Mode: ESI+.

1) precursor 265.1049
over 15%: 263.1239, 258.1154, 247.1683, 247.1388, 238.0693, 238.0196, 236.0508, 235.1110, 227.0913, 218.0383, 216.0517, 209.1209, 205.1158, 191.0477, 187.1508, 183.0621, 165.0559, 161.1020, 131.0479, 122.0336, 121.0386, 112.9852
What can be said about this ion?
Tentative composition C14H17O5+. A better scan would help confirm this. Retention time: 3.0 min.

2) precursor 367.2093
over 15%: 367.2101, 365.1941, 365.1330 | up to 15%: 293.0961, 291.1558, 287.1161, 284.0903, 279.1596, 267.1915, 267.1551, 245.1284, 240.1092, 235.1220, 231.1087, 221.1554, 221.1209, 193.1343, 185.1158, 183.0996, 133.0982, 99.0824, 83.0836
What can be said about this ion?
Fragments with one fitting formula: 83.0836 C6H11+. Retention time: 3.3 min.

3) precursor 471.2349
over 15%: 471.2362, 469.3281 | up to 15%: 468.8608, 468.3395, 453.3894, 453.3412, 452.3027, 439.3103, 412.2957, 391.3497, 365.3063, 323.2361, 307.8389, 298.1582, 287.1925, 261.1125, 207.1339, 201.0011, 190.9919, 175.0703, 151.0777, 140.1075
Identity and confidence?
Unknown. Retention time: 5.3 min.

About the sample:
Sample origin: Homo sapiens
Instrument: maXis
Sample metadata: clinical group: healthy; material: skin
Title: DrugMetabolism
MassIVE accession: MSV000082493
